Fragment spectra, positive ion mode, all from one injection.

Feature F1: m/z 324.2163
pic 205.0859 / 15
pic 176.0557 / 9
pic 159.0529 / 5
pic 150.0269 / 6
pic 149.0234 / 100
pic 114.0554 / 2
Tentatively 2-O-(3-methylbutyl) 1-O-pentyl benzene-1,2-dicarboxylate, CCCCCOC(=O)c1ccccc1C(=O)OCCC(C)C or a related isomer (C18H26O4, [M+NH4]+). It comes off at 2.3 min.
Peak formulas, by exact mass: 149.0234: C8H5O3+

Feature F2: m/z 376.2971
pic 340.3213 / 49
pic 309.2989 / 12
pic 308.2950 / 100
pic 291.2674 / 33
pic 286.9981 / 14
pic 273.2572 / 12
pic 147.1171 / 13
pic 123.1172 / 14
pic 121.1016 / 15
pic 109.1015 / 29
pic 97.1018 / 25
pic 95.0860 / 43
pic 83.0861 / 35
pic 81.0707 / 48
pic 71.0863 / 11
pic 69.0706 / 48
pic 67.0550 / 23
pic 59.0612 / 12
Precursor loses HCl to 340.3213. Low-mass fragments fit 147.1171 C11H15+, 123.1172 C9H15+, 121.1016 C9H13+, 109.1015 C8H13+, 97.1018 C7H13+, 95.0860 C7H11+, 83.0861 C6H11+, 81.0707 C6H9+, 71.0863 C5H11+, 69.0706 C5H9+, 67.0550 C5H7+, 59.0612 C2H7N2+. It comes off at 2.3 min.

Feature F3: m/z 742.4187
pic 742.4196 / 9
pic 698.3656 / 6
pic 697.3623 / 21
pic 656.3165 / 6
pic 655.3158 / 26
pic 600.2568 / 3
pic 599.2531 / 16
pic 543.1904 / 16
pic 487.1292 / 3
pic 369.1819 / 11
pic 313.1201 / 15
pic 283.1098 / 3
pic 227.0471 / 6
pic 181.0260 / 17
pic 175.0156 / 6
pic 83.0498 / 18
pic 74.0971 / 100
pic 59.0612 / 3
Precursor loses C2H7N to 697.3623. Low-mass fragments fit 83.0498 C5H7O+, 74.0971 C4H12N+. It comes off at 2.3 min.

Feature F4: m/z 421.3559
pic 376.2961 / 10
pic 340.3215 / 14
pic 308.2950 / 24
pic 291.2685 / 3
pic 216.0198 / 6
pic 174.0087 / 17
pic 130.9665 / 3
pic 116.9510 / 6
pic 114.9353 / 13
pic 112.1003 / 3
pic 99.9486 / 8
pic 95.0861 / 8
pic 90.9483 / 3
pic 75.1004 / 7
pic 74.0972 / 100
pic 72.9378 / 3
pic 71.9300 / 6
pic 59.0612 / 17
Candidate ion formulas, none certain: C29H45N2+ (score 0.12, explains 30%). Low-mass fragments fit 95.0861 C7H11+, 74.0972 C4H12N+, 59.0612 C2H7N2+. It comes off at 2.3 min.

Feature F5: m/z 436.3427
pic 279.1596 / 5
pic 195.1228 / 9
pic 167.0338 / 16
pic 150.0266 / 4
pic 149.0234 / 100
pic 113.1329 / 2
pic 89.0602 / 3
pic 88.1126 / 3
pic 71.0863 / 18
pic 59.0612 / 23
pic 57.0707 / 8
C26H46NO4+; most likely C26H42O4 as [M+NH4]+. No structure assigned. It comes off at 2.4 min.
Peak formulas, by exact mass: 57.0707: C4H9+ | 71.0863: C5H11+ | 149.0234: C8H5O3+ | 167.0338: C8H7O4+ | 279.1596: C16H23O4+

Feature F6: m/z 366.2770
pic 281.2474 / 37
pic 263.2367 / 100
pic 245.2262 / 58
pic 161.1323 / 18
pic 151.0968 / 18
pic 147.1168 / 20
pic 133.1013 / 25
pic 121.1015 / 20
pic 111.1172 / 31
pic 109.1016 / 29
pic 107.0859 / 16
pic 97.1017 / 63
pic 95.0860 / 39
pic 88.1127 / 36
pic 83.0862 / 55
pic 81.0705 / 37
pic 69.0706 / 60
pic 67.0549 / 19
Best ion formula, uncertain: C19H41ClNO3+. Another ion of the same compound would help confirm this. It comes off at 2.4 min.
Peak formulas, by exact mass: 67.0549: C5H7+ | 69.0706: C5H9+ | 81.0705: C6H9+ | 83.0862: C6H11+ | 95.0860: C7H11+ | 97.1017: C7H13+ | 107.0859: C8H11+ | 109.1016: C8H13+ | 111.1172: C8H15+ | 121.1015: C9H13+ | 133.1013: C10H13+ | 147.1168: C11H15+ | 161.1323: C12H17+

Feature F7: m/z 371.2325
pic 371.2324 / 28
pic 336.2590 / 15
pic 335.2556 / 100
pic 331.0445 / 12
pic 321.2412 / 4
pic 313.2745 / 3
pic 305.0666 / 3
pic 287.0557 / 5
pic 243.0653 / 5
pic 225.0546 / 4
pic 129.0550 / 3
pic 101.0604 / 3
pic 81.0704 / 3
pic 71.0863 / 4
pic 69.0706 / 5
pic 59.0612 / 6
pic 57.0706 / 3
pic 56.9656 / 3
C19H37ClNaO3+; most likely C19H37ClO3 as [M+Na]+. No structure assigned. A better scan would help confirm this. It comes off at 2.4 min.
Peak formulas, by exact mass: 69.0706: C5H9+ | 71.0863: C5H11+ | 321.2412: C18H34NaO3+ | 335.2556: C19H36NaO3+ | 371.2324: C19H37ClNaO3+ precursor
Structure candidates for C19H37ClO3 [M+Na]+, most likely first: methyl 9-chloro-10-hydroxyoctadecanoate, CCCCCCCCC(O)C(Cl)CCCCCCCC(=O)OC (0.09) | methyl 10-chloro-9-hydroxyoctadecanoate, CCCCCCCCC(Cl)C(O)CCCCCCCC(=O)OC (0.08) | (3-chloro-2-hydroxypropyl) hexadecanoate, CCCCCCCCCCCCCCCC(=O)OCC(O)CCl (0.06) | methyl 11-chloro-12-hydroxyoctadecanoate, CCCCCCC(O)C(Cl)CCCCCCCCCC(=O)OC (0.05) | methyl 12-chloro-11-hydroxyoctadecanoate, CCCCCCC(Cl)C(O)CCCCCCCCCC(=O)OC (0.04) | other (0.68)

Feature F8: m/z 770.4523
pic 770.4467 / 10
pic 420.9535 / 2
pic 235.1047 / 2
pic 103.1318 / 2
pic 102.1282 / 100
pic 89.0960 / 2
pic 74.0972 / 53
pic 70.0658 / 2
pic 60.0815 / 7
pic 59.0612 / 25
Low-mass fragments fit 102.1282 C6H16N+, 74.0972 C4H12N+, 60.0815 C3H10N+, 59.0612 C2H7N2+. It comes off at 2.4 min.

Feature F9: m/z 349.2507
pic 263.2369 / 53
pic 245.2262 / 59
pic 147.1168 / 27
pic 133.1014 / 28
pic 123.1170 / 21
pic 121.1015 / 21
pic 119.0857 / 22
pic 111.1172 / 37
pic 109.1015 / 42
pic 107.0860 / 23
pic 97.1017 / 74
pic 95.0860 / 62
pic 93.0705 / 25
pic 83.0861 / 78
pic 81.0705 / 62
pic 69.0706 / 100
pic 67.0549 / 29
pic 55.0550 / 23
C19H38ClO3+; most likely C19H37ClO3 as [M+H]+. No structure assigned. Another ion of the same compound would help confirm this. It comes off at 2.4 min.
Peak formulas, by exact mass: 55.0550: C4H7+ | 67.0549: C5H7+ | 69.0706: C5H9+ | 81.0705: C6H9+ | 83.0861: C6H11+ | 93.0705: C7H9+ | 95.0860: C7H11+ | 97.1017: C7H13+ | 107.0860: C8H11+ | 109.1015: C8H13+ | 111.1172: C8H15+ | 119.0857: C9H11+ | 121.1015: C9H13+ | 123.1170: C9H15+ | 133.1014: C10H13+ | 147.1168: C11H15+ | 245.2262: C18H29+ | 263.2369: C18H31O+

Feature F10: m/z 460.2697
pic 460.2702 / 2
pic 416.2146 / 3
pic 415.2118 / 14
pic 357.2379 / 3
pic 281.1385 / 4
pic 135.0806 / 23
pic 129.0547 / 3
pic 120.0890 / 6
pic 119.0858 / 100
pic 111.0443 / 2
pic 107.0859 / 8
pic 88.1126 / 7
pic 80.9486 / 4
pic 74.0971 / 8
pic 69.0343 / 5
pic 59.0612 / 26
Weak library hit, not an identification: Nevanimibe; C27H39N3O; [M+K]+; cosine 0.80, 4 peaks. Precursor loses C2H7N to 415.2118. Low-mass fragments fit 119.0858 C9H11+, 107.0859 C8H11+, 88.1126 C5H14N+, 74.0971 C4H12N+, 59.0612 C2H7N2+. It comes off at 2.4 min.

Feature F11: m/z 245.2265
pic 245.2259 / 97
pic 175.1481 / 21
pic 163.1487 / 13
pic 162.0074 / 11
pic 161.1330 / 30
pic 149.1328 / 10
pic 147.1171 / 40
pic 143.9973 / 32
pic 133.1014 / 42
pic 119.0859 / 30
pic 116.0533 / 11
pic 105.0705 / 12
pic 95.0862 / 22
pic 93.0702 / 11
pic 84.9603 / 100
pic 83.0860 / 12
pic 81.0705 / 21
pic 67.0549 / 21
Composition C18H29+; not identified further. It comes off at 2.4 min.
Peak formulas, by exact mass: 67.0549: C5H7+ | 81.0705: C6H9+ | 83.0860: C6H11+ | 93.0702: C7H9+ | 95.0862: C7H11+ | 105.0705: C8H9+ | 119.0859: C9H11+ | 133.1014: C10H13+ | 147.1171: C11H15+ | 149.1328: C11H17+ | 161.1330: C12H17+ | 163.1487: C12H19+ | 175.1481: C13H19+ | 245.2259: C18H29+ precursor

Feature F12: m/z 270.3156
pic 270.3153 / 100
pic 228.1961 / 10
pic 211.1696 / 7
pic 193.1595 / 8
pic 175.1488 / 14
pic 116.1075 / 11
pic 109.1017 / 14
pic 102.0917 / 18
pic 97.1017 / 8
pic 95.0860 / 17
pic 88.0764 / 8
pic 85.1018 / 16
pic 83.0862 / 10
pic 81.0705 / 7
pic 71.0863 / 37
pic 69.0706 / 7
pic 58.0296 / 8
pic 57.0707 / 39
Composition C18H40N+; not identified further. It comes off at 2.4 min.

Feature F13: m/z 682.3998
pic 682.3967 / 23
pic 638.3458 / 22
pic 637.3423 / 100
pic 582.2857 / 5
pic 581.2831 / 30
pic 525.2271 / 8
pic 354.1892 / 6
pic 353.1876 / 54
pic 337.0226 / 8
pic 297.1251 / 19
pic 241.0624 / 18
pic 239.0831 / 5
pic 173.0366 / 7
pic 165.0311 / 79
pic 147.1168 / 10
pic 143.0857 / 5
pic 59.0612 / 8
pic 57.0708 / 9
Precursor loses C2H7N to 637.3423. Low-mass fragments fit 147.1168 C11H15+, 59.0612 C2H7N2+, 57.0708 C4H9+. It comes off at 2.4 min.

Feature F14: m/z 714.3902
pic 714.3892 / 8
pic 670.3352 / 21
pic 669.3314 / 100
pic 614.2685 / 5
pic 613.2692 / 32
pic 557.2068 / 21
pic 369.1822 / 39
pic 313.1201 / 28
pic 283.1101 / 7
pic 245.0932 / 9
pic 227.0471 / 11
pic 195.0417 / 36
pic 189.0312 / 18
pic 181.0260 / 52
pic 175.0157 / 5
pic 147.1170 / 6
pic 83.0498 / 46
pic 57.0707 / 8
Low-mass fragments fit 147.1170 C11H15+, 83.0498 C5H7O+, 57.0707 C4H9+. It comes off at 2.4 min.

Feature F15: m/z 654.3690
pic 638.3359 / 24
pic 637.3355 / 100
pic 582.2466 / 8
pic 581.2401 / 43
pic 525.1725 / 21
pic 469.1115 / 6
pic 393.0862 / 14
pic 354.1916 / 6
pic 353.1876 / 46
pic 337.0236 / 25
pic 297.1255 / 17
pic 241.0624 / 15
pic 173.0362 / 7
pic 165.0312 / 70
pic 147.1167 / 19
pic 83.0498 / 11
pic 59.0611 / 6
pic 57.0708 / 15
Low-mass fragments fit 147.1167 C11H15+, 83.0498 C5H7O+, 59.0611 C2H7N2+, 57.0708 C4H9+. It comes off at 2.4 min.

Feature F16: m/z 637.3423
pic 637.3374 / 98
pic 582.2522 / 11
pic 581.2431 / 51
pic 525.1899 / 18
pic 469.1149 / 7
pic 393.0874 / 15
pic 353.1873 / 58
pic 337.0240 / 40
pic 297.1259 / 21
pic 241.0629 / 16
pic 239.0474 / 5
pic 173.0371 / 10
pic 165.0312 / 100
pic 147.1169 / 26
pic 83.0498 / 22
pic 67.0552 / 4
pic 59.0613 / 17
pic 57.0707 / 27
Low-mass fragments fit 147.1169 C11H15+, 83.0498 C5H7O+, 59.0613 C2H7N2+, 57.0707 C4H9+. It comes off at 2.5 min.

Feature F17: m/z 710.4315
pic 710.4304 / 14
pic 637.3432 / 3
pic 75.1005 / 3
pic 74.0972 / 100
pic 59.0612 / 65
Best ion formula, uncertain: C36H66NNaO9P+. Another ion of the same compound would help confirm this. It comes off at 2.5 min.
Peak formulas, by exact mass: 74.0972: C4H12N+

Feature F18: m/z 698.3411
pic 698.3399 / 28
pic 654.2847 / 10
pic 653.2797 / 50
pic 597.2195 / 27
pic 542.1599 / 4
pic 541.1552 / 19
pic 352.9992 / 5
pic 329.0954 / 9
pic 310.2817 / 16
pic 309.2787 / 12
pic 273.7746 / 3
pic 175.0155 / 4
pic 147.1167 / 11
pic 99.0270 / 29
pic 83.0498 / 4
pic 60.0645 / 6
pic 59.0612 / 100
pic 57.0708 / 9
Low-mass fragments fit 147.1167 C11H15+, 59.0612 C2H7N2+, 57.0708 C4H9+. It comes off at 2.5 min.

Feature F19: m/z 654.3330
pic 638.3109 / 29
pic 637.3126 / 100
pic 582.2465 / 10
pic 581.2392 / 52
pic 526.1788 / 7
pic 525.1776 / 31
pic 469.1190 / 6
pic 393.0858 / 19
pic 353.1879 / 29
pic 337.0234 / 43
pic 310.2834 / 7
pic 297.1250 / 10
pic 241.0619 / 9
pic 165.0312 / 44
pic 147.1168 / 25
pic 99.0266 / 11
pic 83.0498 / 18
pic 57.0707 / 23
Best ion formula, uncertain: C33H54NO8P2+. A better scan would help confirm this. It comes off at 2.5 min.

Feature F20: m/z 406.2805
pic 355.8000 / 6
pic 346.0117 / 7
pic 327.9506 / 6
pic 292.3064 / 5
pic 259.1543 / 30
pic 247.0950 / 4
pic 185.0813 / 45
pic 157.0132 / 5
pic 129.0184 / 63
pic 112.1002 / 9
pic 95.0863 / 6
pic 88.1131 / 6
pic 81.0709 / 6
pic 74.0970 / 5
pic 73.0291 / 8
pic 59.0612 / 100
Best ion formula, uncertain: C20H40NO7+. It comes off at 2.5 min.
Peak formulas, by exact mass: 73.0291: C3H5O2+ | 81.0709: C6H9+ | 95.0863: C7H11+ | 129.0184: C5H5O4+ | 157.0132: C6H5O5+ | 185.0813: C9H13O4+ | 259.1543: C13H23O5+
Structure candidates for C20H36O7 [M+NH4]+, most likely first: tributyl 2-ethoxypropane-1,2,3-tricarboxylate, CCCCOC(=O)CC(CC(=O)OCCCC)(OCC)C(=O)OCCCC (0.08) | CCCCCCOC(=O)CC(O)(CC(=O)OCCCC)C(=O)OCCCC (in silico) (0.06) | other (0.86)

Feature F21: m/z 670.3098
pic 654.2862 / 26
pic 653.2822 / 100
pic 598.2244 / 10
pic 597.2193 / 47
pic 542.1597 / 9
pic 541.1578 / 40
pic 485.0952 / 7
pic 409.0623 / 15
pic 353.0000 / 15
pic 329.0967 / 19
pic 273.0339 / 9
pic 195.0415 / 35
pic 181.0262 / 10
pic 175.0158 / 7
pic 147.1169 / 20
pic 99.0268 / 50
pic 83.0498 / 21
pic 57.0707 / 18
Low-mass fragments fit 147.1169 C11H15+, 83.0498 C5H7O+, 57.0707 C4H9+. It comes off at 2.5 min.

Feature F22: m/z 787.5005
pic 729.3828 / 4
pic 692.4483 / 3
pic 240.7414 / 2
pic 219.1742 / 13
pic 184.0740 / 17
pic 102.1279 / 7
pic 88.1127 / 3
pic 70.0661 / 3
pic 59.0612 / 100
Low-mass fragments fit 102.1279 C6H16N+, 59.0612 C2H7N2+. It comes off at 2.5 min.

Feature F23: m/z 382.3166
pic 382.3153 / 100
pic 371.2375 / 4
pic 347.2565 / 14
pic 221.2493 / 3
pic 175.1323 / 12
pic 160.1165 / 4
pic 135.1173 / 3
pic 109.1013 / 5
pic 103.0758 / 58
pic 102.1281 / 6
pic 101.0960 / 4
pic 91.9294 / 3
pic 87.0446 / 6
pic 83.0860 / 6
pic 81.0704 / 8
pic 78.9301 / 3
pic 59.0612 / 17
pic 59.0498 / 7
Low-mass fragments fit 135.1173 C10H15+, 109.1013 C8H13+, 102.1281 C6H16N+, 87.0446 C4H7O2+, 83.0860 C6H11+, 81.0704 C6H9+, 59.0612 C2H7N2+, 59.0498 C3H7O+. It comes off at 2.5 min.

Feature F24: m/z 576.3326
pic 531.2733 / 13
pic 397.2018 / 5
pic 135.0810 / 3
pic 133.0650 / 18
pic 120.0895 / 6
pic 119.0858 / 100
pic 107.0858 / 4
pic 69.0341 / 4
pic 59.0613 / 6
Low-mass fragments fit 119.0858 C9H11+, 59.0613 C2H7N2+. It comes off at 2.6 min.

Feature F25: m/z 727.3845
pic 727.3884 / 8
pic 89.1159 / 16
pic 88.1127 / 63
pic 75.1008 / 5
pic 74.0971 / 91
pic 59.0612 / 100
Low-mass fragments fit 88.1127 C5H14N+, 74.0971 C4H12N+, 59.0612 C2H7N2+. It comes off at 2.6 min.

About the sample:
Organism or sample type: Homo sapiens
Material: plasma
Extract: chloroform/methanol (2:1)
Data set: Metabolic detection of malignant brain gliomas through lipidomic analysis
Keywords: Malignant brain gliomas, Lipidomics
MassIVE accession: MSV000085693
